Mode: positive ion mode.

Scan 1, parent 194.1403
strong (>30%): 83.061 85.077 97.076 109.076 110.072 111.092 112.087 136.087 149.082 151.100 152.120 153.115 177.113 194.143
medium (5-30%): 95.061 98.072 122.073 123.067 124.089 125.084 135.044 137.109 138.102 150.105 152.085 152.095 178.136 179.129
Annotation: Mass differences fit NH3 to 177.113, C3H6 to 152.095, C2H7N to 149.082. Tentative formulas, best first: C9H16N5+ (score 0.79, explains 64%). If right, neutral C9H15N5, [M+H]+. Under C9H16N5+: assigned ions: 149.082 C7H9N4+, 138.102 C7H12N3+, 136.087 C7H10N3+, 123.067 C5H7N4+, 112.087 C5H10N3+, 111.092 C6H11N2+, 110.072 C5H8N3+, 109.076 C6H9N2+, 98.072 C4H8N3+, 97.076 C5H9N2+, 95.061 C5H7N2+, 85.077 C4H9N2+, 83.061 C4H7N2+. Retention time: 7.6 min.

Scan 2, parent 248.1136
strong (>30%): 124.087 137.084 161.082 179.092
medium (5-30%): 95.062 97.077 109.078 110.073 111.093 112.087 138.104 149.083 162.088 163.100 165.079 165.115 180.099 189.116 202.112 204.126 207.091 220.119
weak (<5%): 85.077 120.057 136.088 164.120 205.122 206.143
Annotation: Ion formula probably C11H14N5O2+. Retention time: 7.6 min.
Annotated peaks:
  85.077 = C4H9N2+
  97.077 = C5H9N2+
  112.087 = C5H10N3+
  120.057 = C6H6N3+
  124.087 = C6H10N3+
  137.084 = C8H11NO+•
  149.083 = C7H9N4+ (loss of C4H5NO2)
  161.082 = C8H9N4+ (loss of C3H5NO2)
  179.092 = C8H11N4O+ (loss of C3H3NO)
  204.126 = C10H14N5+ (loss of CO2)
  220.119 = C10H14N5O+ (loss of CO)

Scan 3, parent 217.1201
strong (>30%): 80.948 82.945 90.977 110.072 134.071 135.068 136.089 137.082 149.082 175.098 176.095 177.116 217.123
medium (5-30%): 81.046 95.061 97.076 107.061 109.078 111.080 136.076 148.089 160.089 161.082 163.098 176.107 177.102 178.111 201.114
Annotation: Fragments with one fitting formula: 163.098 C8H11N4+, 137.082 C6H9N4+, 134.071 C7H8N3+, 110.072 C5H8N3+, 97.076 C5H9N2+, 95.061 C5H7N2+. Commonly read as 110.072 (histidine immonium), though other structures fit. Retention time: 7.6 min.

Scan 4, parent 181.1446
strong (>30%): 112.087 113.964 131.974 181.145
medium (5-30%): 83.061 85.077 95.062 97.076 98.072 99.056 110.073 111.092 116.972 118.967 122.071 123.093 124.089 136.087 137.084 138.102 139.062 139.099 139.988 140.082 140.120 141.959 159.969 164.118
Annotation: Ion formula probably C9H17N4+. This spectrum alone may not be enough to confirm it. Some main peaks are unassigned, so the spectrum may be mixed. Retention time: 7.6 min.

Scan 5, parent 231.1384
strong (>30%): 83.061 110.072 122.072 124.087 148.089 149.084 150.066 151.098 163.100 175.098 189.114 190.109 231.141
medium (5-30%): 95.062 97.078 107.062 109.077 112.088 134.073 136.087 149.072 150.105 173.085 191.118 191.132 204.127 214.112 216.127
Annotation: Mass differences fit NH3 to 214.112, HCN to 204.127. Fragments with one fitting formula: 124.087 C6H10N3+, 110.072 C5H8N3+, 109.077 C6H9N2+, 83.061 C4H7N2+. Commonly read as 110.072 (histidine immonium), though other structures fit. Retention time: 7.6 min.

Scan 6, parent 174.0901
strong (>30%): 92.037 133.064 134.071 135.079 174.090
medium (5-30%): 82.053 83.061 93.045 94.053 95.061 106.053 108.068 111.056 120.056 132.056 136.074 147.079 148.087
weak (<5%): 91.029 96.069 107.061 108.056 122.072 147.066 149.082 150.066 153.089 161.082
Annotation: Fragments with one fitting formula: 134.071 C7H8N3+, 132.056 C7H6N3+, 120.056 C6H6N3+. Retention time: 7.6 min.

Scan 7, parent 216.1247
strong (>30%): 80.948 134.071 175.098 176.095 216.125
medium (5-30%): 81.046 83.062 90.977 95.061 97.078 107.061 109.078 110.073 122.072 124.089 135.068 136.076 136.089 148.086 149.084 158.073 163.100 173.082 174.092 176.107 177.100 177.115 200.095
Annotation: Ion formula probably C11H14N5+. Another ion of the same compound would help confirm this. Some main peaks are unassigned, so the spectrum may be mixed. Retention time: 7.7 min.

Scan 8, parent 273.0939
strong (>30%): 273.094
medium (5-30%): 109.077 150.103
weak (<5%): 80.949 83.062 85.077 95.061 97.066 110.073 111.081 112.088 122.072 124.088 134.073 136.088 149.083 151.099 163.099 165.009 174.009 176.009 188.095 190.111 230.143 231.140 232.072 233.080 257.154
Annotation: Unassigned. Retention time: 7.7 min.

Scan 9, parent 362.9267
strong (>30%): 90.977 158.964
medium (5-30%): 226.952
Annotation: Likely salt cluster ion: C5H5O10Na6+. Retention time: 7.7 min.

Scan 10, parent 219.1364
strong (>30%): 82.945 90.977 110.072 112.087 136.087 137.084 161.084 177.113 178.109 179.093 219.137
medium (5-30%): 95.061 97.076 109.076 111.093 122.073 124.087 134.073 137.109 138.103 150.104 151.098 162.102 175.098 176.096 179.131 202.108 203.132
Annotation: Possibly a dimer of the ion at 110.072. Fragments with one fitting formula: 151.098 C7H11N4+, 138.103 C7H12N3+, 136.087 C7H10N3+, 124.087 C6H10N3+, 112.087 C5H10N3+, 110.072 C5H8N3+, 97.076 C5H9N2+. Commonly read as 110.072 (histidine immonium), though other structures fit. Retention time: 7.7 min.

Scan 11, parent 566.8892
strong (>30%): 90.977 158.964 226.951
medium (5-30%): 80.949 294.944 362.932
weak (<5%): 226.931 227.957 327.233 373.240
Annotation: Likely inorganic or metal-containing ion. Retention time: 7.7 min.

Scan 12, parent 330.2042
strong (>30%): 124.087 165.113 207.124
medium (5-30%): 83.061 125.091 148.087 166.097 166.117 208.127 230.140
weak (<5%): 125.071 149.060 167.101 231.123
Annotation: Fragments with one fitting formula: 166.097 C8H12N3O+, 124.087 C6H10N3+, 83.061 C4H7N2+. Retention time: 7.7 min.

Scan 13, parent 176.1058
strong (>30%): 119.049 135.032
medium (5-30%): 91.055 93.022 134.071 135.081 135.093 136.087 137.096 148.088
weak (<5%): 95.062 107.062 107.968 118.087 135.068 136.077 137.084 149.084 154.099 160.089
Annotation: Ion C11H14NO+, likely [M+H]+ of C11H13NO; structure open. Retention time: 7.7 min.
Annotated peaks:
  91.055 = C7H7+ (loss of C4H7NO)
  93.022 = C5H3NO+•
  119.049 = C8H7O+ (loss of C3H7N)
  135.081 = C9H11O+ (loss of C2H3N)
  137.096 = C9H13O+ (loss of C2HN)

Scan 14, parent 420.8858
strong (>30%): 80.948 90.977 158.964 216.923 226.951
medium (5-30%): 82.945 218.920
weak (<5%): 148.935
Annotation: Likely inorganic or metal-containing ion. Retention time: 7.7 min.

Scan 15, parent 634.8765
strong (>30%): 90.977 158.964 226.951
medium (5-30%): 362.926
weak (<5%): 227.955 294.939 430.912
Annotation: Likely inorganic or metal-containing ion. Retention time: 7.8 min.

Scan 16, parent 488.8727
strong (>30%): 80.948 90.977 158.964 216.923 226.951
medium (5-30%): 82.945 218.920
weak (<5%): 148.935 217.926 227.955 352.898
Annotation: Likely inorganic or metal-containing ion. Retention time: 7.8 min.

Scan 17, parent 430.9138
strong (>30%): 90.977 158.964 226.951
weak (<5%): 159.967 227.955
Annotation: Likely salt cluster ion: C6H6O12Na7+. Retention time: 7.8 min.

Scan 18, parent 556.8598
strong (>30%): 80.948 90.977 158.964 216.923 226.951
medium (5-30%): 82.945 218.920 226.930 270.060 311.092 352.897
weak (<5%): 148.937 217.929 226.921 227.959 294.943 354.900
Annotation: Likely inorganic or metal-containing ion. Retention time: 7.8 min.

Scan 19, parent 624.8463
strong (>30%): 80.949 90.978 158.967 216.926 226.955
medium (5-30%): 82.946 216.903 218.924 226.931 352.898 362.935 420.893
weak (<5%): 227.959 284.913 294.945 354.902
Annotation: Likely inorganic or metal-containing ion. Retention time: 7.8 min.

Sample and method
Species: Homo sapiens
Instrument: Q Exactive
Preparation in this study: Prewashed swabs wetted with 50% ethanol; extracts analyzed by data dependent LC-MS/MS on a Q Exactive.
Extract: 50% ethanol swab
Material: skin and surface swab
Study: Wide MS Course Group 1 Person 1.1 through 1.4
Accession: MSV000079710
